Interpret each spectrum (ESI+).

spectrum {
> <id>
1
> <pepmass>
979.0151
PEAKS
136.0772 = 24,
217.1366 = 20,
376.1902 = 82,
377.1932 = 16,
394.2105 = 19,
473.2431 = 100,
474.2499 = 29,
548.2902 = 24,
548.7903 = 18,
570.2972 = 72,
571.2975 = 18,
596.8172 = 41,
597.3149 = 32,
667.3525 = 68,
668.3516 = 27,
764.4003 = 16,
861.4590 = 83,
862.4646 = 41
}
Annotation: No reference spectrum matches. No confident formula. RT = 4.2 min

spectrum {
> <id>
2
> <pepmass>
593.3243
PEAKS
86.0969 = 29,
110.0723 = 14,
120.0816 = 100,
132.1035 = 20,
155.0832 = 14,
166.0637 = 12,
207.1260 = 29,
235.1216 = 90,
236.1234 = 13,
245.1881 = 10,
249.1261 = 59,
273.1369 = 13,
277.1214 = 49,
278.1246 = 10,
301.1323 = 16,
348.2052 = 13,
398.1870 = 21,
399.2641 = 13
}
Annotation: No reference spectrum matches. No confident formula. Low-mass fragments fit 120.0816 C8H10N+, 86.0969 C5H12N+. RT = 4.2 min

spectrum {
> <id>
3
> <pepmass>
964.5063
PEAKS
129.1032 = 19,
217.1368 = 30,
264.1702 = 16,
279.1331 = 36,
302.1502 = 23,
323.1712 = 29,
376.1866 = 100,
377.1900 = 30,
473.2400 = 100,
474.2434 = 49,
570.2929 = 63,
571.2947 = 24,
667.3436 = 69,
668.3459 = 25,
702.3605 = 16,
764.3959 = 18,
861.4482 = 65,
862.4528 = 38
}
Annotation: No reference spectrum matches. No confident formula. RT = 4.3 min

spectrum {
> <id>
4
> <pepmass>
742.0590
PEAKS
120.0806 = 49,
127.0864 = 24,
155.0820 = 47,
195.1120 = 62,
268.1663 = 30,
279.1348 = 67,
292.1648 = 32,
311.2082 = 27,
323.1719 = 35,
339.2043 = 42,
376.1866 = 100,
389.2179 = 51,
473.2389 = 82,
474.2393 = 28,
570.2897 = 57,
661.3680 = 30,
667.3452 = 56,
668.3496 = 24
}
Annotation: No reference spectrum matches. No confident formula. Low-mass fragments fit 120.0806 C8H10N+. RT = 4.3 min

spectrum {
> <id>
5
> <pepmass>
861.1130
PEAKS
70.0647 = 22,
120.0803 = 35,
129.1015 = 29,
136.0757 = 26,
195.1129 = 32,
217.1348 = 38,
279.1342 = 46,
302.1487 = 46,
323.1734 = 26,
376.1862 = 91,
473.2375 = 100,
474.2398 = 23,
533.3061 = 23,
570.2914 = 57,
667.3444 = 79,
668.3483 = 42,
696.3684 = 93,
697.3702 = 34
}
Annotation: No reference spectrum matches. No confident formula. Low-mass fragments fit 136.0757 C8H10NO+, 120.0803 C8H10N+, 70.0647 C4H8N+. RT = 4.5 min

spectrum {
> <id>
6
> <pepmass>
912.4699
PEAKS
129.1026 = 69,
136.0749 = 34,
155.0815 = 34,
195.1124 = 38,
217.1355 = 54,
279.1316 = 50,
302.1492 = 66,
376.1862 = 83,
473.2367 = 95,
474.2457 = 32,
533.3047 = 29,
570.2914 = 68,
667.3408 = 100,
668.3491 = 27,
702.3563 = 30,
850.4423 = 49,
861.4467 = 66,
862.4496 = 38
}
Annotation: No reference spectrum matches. No confident formula. Low-mass fragments fit 129.1026 C6H13N2O+. RT = 4.5 min

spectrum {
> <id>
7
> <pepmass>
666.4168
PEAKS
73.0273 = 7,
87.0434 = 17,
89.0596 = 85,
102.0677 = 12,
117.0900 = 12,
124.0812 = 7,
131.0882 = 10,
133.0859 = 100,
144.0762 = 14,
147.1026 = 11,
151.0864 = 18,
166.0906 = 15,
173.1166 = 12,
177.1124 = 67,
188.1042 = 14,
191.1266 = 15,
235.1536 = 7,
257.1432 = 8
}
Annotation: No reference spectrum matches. No confident formula. Low-mass fragments fit 144.0762 C5H10N3O2+, 89.0596 C4H9O2+, 87.0434 C4H7O2+. RT = 5.8 min

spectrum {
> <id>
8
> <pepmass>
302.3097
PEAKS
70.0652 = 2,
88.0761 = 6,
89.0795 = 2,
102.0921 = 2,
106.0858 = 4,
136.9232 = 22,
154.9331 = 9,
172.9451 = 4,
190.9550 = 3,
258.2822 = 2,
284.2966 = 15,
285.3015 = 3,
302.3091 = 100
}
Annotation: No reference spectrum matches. No confident formula. Low-mass fragments fit 102.0921 C5H12NO+, 88.0761 C4H10NO+, 70.0652 C4H8N+. RT = 5.9 min

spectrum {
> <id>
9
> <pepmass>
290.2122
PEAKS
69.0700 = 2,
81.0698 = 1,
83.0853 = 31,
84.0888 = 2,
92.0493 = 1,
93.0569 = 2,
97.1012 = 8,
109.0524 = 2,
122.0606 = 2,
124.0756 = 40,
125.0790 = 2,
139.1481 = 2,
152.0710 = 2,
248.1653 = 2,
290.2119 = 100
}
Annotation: [M+H]+ of C18H27NO2, probably Acoltremon, COc1ccc(NC(=O)C2CC(C)CCC2C(C)C)cc1. Likely class: Benzene and substituted derivatives. Estimated probability 0.84. RT = 6.5 min.
Ranked candidates for C18H27NO2 [M+H]+: Acoltremon, COc1ccc(NC(=O)C2CC(C)CCC2C(C)C)cc1 84%; not listed 16%
Annotated peaks: 290.2119 precursor; 248.1653 C15H22NO2+ (C3H6 lost); 139.1481 C10H19+ (C8H9NO2 lost); 124.0756 C7H10NO+ (C11H18O lost); 122.0606 C7H8NO+ (C11H20O lost); 97.1012 C7H13+ (C11H15NO2 lost); 83.0853 C6H11+; 69.0700 C5H9+

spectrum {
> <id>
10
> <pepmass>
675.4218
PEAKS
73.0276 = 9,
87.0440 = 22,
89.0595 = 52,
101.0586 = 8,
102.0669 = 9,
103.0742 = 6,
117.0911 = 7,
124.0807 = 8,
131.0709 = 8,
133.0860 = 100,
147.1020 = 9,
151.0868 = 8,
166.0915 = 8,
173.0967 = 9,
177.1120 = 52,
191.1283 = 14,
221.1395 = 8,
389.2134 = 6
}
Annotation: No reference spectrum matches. No confident formula. Low-mass fragments fit 151.0868 C8H11N2O+, 147.1020 C7H15O3+, 131.0709 C6H11O3+, 117.0911 C6H13O2+, 89.0595 C4H9O2+, 87.0440 C4H7O2+, 73.0276 C3H5O2+. RT = 6.5 min

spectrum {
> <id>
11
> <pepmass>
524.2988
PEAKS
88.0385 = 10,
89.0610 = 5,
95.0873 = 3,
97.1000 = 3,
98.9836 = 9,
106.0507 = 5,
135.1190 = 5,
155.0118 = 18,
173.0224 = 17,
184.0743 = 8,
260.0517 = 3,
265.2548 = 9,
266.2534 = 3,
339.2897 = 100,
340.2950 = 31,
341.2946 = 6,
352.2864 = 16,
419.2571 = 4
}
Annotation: Tentatively the lipid LPS 18:1 (C24H46NO9P, [M+H]+). Estimated probability 0.66. RT = 6.6 min.
Annotated peaks: 352.2864 C21H38NO3+ (C3H9O6P lost); 339.2897 C21H39O3+ (C3H8NO6P lost); 184.0743 C5H15NO4P+; 106.0507 C3H8NO3+; 98.9836 H4O4P+; 88.0385 C3H6NO2+

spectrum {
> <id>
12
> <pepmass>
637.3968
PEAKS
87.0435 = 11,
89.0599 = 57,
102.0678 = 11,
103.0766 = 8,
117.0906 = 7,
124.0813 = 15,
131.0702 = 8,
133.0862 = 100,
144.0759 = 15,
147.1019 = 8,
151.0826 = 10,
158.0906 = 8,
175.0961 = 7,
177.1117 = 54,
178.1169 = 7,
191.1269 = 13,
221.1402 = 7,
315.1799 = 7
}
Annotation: Tentative composition C35H57O10+. Estimated probability 0.54. RT = 6.6 min.
Annotated peaks: 315.1799 C16H27O6+; 191.1269 C9H19O4+; 175.0961 C8H15O4+; 147.1019 C7H15O3+; 131.0702 C6H11O3+; 117.0906 C6H13O2+; 87.0435 C4H7O2+

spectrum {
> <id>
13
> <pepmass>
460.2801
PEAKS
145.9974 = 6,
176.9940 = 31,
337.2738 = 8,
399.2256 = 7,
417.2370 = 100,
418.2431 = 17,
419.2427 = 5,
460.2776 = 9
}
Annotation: Tentatively the lipid LPE O-16:1 (C21H44NO6P, [M+Na]+). Estimated probability 0.54. RT = 6.7 min.
Annotated peaks: 460.2776 precursor; 417.2370 C19H39NaO6P+ (C2H5N lost); 399.2256 C19H37NaO5P+ (C2H7NO lost); 145.9974 C2H6NNaO3P+

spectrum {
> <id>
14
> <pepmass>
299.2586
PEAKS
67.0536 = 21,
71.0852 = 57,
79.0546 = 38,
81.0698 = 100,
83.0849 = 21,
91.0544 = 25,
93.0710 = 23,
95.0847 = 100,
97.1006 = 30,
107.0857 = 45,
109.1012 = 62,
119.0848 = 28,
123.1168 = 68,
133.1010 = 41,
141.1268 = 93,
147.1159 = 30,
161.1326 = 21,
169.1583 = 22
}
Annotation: Tentatively 10-Oxooctadecanoic acid, CCCCCCCCC(=O)CCCCCCCCC(=O)O (C18H34O3, [M+H]+). Estimated probability 0.65. RT = 7.3 min.
Ranked candidates for C18H34O3 [M+H]+: 10-Oxooctadecanoic acid, CCCCCCCCC(=O)CCCCCCCCC(=O)O 65%; not listed 35%
Annotated peaks: 169.1583 C11H21O+ (C7H14O2 lost); 161.1326 C12H17+ (C6H18O3 lost); 147.1159 C11H15+ (C7H20O3 lost); 141.1268 C9H17O+ (C9H18O2 lost); 123.1168 C9H15+ (C9H20O3 lost); 119.0848 C9H11+ (C9H24O3 lost); 109.1012 C8H13+ (C10H22O3 lost); 107.0857 C8H11+ (C10H24O3 lost); 97.1006 C7H13+; 95.0847 C7H11+; 91.0544 C7H7+; 83.0849 C6H11+; 81.0698 C6H9+; 79.0546 C6H7+; 71.0852 C5H11+; 67.0536 C5H7+

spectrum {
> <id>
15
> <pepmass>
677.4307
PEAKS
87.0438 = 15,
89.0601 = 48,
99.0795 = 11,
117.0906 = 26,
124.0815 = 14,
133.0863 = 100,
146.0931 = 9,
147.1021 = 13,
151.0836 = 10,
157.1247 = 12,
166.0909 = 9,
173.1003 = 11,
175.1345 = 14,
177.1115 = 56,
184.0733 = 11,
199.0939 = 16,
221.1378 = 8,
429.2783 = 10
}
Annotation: Tentative composition C35H65O10S+. Estimated probability 0.54. RT = 7.4 min.
Annotated peaks: 184.0733 C9H12O4+•; 173.1003 C9H17OS+; 147.1021 C7H15O3+; 117.0906 C6H13O2+; 87.0438 C4H7O2+

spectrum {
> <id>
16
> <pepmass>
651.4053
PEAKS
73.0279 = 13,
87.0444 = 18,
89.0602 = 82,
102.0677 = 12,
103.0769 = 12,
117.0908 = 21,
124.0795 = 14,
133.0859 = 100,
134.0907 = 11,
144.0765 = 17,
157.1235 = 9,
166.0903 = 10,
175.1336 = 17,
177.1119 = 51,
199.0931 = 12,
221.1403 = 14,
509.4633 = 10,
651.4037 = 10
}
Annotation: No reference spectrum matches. No confident formula. Low-mass fragments fit 144.0765 C5H10N3O2+, 89.0602 C4H9O2+, 87.0444 C4H7O2+, 73.0279 C3H5O2+. RT = 7.5 min

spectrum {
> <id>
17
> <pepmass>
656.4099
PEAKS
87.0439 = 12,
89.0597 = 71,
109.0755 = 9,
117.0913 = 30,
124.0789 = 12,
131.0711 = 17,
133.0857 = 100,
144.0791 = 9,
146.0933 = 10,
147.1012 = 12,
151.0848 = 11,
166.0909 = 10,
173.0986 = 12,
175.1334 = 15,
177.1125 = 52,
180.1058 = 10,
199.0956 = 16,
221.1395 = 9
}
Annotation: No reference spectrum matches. No confident formula. Low-mass fragments fit 131.0711 C6H11O3+, 117.0913 C6H13O2+, 109.0755 C6H9N2+, 89.0597 C4H9O2+, 87.0439 C4H7O2+. RT = 7.5 min

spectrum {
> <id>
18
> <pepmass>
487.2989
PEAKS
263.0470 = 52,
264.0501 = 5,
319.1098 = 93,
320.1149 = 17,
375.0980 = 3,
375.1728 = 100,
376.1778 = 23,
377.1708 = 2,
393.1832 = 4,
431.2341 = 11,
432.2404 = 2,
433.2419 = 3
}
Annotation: Tentatively CC(C)(C)c1cc2c(c(C(C)(C)C)c1)OP(=O)(O)Oc1c(cc(C(C)(C)C)cc1C(C)(C)C)C2 (C29H43O4P, [M+H]+). Likely class: Organic phosphoric acids and derivatives. Estimated probability 0.53. RT = 7.6 min.
Ranked candidates for C29H43O4P [M+H]+: CC(C)(C)c1cc2c(c(C(C)(C)C)c1)OP(=O)(O)Oc1c(cc(C(C)(C)C)cc1C(C)(C)C)C2 53%; CC(C)(C)c1ccc2c(C(C)(C)C)c1Cc1c(C(C)(C)C)ccc(c1C(C)(C)C)OP(=O)(O)O2 4%; COP1(=O)Oc2c(cc(C(C)(C)C)cc2C(C)(C)C)-c2cc(C(C)(C)C)cc(C(C)(C)C)c2O1 4%; CC(C)(C)c1cc2c(c(C(C)(C)C)c1)Cc1c(cc(C(C)(C)C)cc1C(C)(C)C)OP(=O)(O)O2 4%; not listed 35%
Annotated peaks: 431.2341 C25H36O4P+ (C4H8 lost); 375.1728 C21H28O4P+ (C8H16 lost); 319.1098 C17H20O4P+ (C12H24 lost); 263.0470 C13H12O4P+

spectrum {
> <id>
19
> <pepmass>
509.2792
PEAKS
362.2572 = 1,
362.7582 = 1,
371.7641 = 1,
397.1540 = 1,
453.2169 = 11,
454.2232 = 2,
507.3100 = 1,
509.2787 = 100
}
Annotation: Tentatively CC(C)(C)c1cc2c(c(C(C)(C)C)c1)OP(=O)(O)Oc1c(cc(C(C)(C)C)cc1C(C)(C)C)C2 (C29H43O4P, [M+Na]+). Another ion of the same compound would help confirm this. Estimated probability 0.52. RT = 7.7 min.
Annotated peaks: 509.2787 precursor; 453.2169 C25H35NaO4P+ (C4H8 lost); 397.1540 C21H27NaO4P+ (C8H16 lost)

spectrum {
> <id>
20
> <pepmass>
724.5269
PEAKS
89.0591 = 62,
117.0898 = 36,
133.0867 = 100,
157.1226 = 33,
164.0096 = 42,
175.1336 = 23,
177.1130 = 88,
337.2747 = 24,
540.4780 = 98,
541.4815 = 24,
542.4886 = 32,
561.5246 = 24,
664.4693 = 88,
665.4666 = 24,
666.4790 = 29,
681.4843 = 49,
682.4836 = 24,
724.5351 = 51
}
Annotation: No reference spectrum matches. No confident formula. Low-mass fragments fit 157.1226 C9H17O2+, 89.0591 C4H9O2+. RT = 8.1 min

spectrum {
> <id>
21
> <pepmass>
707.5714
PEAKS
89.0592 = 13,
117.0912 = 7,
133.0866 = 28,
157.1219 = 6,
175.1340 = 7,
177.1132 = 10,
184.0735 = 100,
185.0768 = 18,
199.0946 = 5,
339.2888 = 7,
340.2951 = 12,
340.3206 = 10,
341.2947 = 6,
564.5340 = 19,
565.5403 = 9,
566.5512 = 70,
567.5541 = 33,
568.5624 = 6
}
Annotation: Composition C38H80N2O7P+; not identified further. Likely class: Organic phosphoric acids and derivatives. A better scan would help confirm this. Estimated probability 0.94. RT = 8.1 min.
Annotated peaks: 566.5512 C36H72NO3+ (C2H8NO4P lost); 564.5340 C36H70NO3+ (C2H10NO4P lost); 341.2947 C23H37N2+; 340.3206 C21H42NO2+; 339.2888 C21H39O3+; 184.0735 C5H15NO4P+; 157.1219 C9H17O2+; 117.0912 C6H13O2+

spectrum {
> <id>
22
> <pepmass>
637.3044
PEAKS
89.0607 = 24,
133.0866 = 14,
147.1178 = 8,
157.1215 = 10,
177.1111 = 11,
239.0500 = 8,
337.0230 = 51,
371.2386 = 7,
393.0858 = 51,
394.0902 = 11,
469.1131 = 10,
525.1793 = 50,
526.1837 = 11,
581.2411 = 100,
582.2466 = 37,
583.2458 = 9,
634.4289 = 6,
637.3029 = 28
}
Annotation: Tentative composition C33H51O8P2+. Estimated probability 0.58. RT = 8.2 min.
Ranked candidates for C33H50O8P2 [M+H]+: CC(C)(C)c1ccc(OP2(=O)OCC3(CO2)COP(=O)(Oc2ccc(C(C)(C)C)cc2C(C)(C)C)OC3)c(C(C)(C)C)c1 47%; not listed 53%
Annotated peaks: 637.3029 precursor; 581.2411 C29H43O8P2+ (C4H8 lost); 525.1793 C25H35O8P2+ (C8H16 lost); 393.0858 C15H23O8P2+; 371.2386 C27H31O+; 337.0230 C11H15O8P2+; 157.1215 C9H17O2+; 147.1178 C11H15+

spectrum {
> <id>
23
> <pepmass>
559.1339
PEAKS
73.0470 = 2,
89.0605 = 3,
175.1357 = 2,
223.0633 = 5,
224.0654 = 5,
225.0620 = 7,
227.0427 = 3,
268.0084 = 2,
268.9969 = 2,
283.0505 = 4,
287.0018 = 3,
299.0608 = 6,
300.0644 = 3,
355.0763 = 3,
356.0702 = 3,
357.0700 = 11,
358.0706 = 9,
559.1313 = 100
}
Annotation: Likely siloxane background ion. A better scan would help confirm this. Estimated probability 0.93. RT = 8.4 min

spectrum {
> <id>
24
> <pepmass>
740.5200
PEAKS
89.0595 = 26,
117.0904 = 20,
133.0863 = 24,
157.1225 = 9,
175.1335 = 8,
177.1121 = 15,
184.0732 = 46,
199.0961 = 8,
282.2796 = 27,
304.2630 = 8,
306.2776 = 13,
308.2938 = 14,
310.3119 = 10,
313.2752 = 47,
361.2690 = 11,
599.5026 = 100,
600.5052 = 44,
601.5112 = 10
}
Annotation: Tentative composition C41H75NO8P+. Likely class: Glycerophospholipids. Estimated probability 0.76. RT = 9.0 min.
Annotated peaks: 599.5026 C39H67O4+ (C2H8NO4P lost); 313.2752 C19H37O3+; 310.3119 C20H40NO+; 308.2938 C20H38NO+; 304.2630 C20H34NO+; 282.2796 C18H36NO+; 199.0961 C10H15O4+; 184.0732 C5H15NO4P+; 175.1335 C9H19O3+; 157.1225 C9H17O2+; 117.0904 C6H13O2+

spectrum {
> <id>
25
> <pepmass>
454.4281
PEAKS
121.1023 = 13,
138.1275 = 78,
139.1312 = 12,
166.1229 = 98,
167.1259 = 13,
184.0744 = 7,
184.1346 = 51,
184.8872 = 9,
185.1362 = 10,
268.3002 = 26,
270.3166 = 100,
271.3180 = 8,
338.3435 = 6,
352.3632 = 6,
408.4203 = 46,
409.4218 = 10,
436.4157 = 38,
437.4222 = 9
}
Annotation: [M+H]+ of C28H55NO3; a weak lead is 10-(octadecylamino)-10-oxodecanoic acid, CCCCCCCCCCCCCCCCCCNC(=O)CCCCCCCCC(=O)O or something close to it. Estimated probability 0.69. RT = 9.1 min.
Ranked candidates for C28H55NO3 [M+H]+: 10-(octadecylamino)-10-oxodecanoic acid, CCCCCCCCCCCCCCCCCCNC(=O)CCCCCCCCC(=O)O 69%; not listed 31%
Annotated peaks: 436.4157 C28H54NO2+ (H2O lost); 408.4203 C27H54NO+ (CH2O2 lost); 338.3435 C22H44NO+ (C6H12O2 lost); 270.3166 C18H40N+ (C10H16O3 lost); 268.3002 C18H38N+ (C10H18O3 lost); 166.1229 C10H16NO+; 138.1275 C9H16N+

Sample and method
Sample origin: Homo sapiens
Acquired on: maXis
Sample: time: time point 2; material: saliva; treatment: after tooth brushing; extract: methanol
Dataset: SEED - Saliva Metabolomics
